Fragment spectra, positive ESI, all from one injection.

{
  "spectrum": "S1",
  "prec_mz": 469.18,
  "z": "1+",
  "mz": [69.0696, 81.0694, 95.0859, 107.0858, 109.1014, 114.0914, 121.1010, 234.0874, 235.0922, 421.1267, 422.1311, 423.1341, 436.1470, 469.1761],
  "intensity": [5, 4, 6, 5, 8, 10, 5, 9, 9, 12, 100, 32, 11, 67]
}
Small ions: 109.1014 C8H13+, 95.0859 C7H11+, 69.0696 C5H9+. RT 6.3 min.

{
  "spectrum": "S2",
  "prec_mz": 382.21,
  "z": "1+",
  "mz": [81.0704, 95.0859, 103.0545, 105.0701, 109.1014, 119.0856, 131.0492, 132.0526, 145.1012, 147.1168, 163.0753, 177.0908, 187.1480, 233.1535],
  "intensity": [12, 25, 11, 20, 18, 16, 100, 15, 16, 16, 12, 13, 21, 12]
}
Best ion formula, uncertain: C24H29O4+. What was isolated is the M+1 isotope of that ion. RT 6.2 min.

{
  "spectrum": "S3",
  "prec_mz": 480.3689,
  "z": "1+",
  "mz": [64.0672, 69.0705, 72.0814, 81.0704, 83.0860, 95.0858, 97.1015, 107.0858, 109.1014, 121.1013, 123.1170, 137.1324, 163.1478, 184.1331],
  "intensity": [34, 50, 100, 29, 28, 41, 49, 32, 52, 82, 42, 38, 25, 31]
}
Small ions: 163.1478 C12H19+, 137.1324 C10H17+, 109.1014 C8H13+, 107.0858 C8H11+, 97.1015 C7H13+, 95.0858 C7H11+, 83.0860 C6H11+, 81.0704 C6H9+, 72.0814 C4H10N+, 69.0705 C5H9+. RT 6.3 min.

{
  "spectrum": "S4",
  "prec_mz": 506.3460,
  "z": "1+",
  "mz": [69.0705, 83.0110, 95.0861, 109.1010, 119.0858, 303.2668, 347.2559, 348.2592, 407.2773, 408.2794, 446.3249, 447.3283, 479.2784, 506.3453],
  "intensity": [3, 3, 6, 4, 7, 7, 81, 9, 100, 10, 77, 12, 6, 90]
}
Small ions: 119.0858 C9H11+, 95.0861 C7H11+. RT 6.1 min.

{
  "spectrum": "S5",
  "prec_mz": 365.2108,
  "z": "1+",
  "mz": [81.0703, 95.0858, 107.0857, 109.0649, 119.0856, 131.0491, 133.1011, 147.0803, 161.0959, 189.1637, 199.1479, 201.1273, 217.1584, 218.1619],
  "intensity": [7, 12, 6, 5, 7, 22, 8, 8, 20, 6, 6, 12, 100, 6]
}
Small ions: 119.0856 C9H11+, 107.0857 C8H11+, 95.0858 C7H11+, 81.0703 C6H9+. RT 6.2 min.

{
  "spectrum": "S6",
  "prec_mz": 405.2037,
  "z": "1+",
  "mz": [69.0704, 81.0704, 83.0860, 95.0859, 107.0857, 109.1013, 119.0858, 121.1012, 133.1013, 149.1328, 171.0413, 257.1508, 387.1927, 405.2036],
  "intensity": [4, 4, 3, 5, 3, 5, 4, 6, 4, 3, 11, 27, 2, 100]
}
Small ions: 149.1328 C11H17+, 119.0858 C9H11+, 109.1013 C8H13+, 107.0857 C8H11+, 95.0859 C7H11+, 83.0860 C6H11+, 81.0704 C6H9+, 69.0704 C5H9+. RT 6.2 min.

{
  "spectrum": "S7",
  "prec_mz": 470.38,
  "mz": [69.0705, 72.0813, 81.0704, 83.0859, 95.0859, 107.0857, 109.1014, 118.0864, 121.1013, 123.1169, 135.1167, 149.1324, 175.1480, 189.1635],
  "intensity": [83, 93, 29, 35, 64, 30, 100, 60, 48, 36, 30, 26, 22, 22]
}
Small ions: 149.1324 C11H17+, 118.0864 C5H12NO2+, 109.1014 C8H13+, 107.0857 C8H11+, 95.0859 C7H11+, 83.0859 C6H11+, 81.0704 C6H9+, 72.0813 C4H10N+, 69.0705 C5H9+. RT 6.4 min.

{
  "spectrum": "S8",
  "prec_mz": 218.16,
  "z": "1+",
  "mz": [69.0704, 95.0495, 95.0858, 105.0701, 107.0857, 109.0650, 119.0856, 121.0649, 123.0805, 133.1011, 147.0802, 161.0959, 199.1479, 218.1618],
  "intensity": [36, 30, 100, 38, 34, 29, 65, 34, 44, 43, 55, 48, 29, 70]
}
Unassigned. RT 6.2 min.

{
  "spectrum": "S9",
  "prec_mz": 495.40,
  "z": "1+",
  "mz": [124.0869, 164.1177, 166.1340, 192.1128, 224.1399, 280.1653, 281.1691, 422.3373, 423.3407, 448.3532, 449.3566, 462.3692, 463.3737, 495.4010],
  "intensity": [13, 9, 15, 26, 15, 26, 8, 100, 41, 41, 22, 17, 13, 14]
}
Small ions: 164.1177 C9H14N3+, 124.0869 C6H10N3+. RT 6.6 min.

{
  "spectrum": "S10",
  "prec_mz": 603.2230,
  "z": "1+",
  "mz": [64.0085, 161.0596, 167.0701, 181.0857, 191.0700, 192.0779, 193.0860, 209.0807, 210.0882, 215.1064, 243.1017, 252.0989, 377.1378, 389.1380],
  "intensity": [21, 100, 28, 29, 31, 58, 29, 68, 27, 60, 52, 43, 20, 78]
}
No confident match or formula. RT 6.3 min.

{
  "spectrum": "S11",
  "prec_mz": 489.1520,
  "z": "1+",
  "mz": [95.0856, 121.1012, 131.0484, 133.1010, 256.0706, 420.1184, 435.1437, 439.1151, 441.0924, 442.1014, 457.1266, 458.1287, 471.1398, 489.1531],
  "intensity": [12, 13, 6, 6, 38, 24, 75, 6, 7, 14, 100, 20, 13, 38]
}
Small ions: 95.0856 C7H11+. RT 6.3 min.

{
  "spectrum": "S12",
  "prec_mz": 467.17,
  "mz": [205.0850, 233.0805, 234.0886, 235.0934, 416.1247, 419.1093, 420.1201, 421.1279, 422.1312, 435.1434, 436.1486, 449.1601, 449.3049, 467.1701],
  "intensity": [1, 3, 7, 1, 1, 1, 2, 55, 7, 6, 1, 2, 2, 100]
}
Not annotated. RT 6.3 min.

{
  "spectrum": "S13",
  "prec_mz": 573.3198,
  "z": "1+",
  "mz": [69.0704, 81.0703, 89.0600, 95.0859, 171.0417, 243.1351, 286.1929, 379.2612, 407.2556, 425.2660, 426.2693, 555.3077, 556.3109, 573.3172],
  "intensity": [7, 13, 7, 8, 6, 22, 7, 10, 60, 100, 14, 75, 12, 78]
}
Small ions: 95.0859 C7H11+, 89.0600 C4H9O2+, 81.0703 C6H9+, 69.0704 C5H9+. RT 6.5 min.

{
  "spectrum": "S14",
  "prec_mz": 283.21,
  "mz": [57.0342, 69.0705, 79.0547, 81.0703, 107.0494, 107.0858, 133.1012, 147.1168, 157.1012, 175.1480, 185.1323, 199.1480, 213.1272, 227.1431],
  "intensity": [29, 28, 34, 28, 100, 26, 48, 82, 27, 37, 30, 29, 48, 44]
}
Small ions: 107.0858 C8H11+, 81.0703 C6H9+, 79.0547 C6H7+, 69.0705 C5H9+, 57.0342 C3H5O+. RT 6.5 min.

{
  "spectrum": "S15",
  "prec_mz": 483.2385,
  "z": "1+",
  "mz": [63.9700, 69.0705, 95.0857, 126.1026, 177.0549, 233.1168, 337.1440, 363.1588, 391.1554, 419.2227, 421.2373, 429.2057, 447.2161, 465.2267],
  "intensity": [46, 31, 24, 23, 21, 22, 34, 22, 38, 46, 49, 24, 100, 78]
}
Small ions: 95.0857 C7H11+, 69.0705 C5H9+. RT 6.4 min.

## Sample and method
Organism or sample type: Euphorbiaceae
MS platform: Q-Exactive Plus
Preparation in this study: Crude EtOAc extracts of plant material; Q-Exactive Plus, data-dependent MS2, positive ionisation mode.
Run details: method: Q-Exactive Plus, ddMS2, positive mode; material: plant crude extract; setting: New Caledonia; extract: ethyl acetate
Project: New Caledonian Euphorbiaceae part1
Accession: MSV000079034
